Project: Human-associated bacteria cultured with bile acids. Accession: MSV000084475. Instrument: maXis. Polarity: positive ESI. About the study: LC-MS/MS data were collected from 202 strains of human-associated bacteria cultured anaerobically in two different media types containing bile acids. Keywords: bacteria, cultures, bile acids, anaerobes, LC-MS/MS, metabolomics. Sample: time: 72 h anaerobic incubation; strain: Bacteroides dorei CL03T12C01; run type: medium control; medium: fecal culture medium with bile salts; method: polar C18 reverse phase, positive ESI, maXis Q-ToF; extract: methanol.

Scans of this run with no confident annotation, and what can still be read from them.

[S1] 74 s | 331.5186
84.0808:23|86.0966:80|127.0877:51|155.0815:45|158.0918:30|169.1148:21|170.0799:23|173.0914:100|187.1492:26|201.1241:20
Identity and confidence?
By mass alone: 86.0966 C5H12N+, 84.0808 C5H10N+.

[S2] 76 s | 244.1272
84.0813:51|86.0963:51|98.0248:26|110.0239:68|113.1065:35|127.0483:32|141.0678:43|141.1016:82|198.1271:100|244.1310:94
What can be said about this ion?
By mass alone: 113.1065 C6H13N2+, 86.0963 C5H12N+, 84.0813 C5H10N+.

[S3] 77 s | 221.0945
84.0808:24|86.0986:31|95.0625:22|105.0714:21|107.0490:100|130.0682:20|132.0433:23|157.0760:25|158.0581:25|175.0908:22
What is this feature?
By mass alone: 84.0808 C5H10N+.

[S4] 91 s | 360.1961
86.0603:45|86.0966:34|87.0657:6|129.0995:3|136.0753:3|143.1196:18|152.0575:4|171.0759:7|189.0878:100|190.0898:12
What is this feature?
By mass alone: 171.0759 C7H11N2O3+, 86.0966 C5H12N+, 86.0603 C4H8NO+.

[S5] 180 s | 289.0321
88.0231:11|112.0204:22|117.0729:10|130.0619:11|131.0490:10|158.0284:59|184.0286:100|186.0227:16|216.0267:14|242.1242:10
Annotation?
No annotation.

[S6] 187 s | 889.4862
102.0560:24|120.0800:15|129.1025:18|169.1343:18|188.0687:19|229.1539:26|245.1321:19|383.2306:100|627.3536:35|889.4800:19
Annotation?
C46H65N8O10+; most likely C46H64N8O10 as [M+H]+. No structure assigned. Likely class: Carboxylic acids and derivatives. A better scan would help confirm this.
Possible structures for C46H64N8O10 [M+H]+ (probability): CCC(C)C(NC(=O)C1CCCN1C(=O)CNC(=O)C1CCCN1C(=O)C(Cc1ccccc1)NC(=O)C1CCCN1C(=O)C(Cc1ccc(O)cc1)NC(=O)C(N)C(C)C)C(=O)O, p=0.31 | something else, p=0.69
Peak formulas, by exact mass: 120.0800: C8H10N+ | 129.1025: C6H13N2O+ | 169.1343: C9H17N2O+ | 188.0687: C7H6N7+ | 229.1539: C11H21N2O3+ | 889.4800: C46H65N8O10+ precursor

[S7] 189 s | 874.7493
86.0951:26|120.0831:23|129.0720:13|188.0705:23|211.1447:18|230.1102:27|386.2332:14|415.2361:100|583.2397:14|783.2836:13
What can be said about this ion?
Not annotated.

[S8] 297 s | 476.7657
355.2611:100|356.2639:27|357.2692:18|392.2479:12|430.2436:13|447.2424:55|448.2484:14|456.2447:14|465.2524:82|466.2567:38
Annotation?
Unknown.

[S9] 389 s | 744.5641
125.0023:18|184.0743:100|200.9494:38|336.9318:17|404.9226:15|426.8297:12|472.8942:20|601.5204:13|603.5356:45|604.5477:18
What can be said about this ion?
Probably SM 35:4;O3, C40H75N2O7P, as [M+NH4]+.
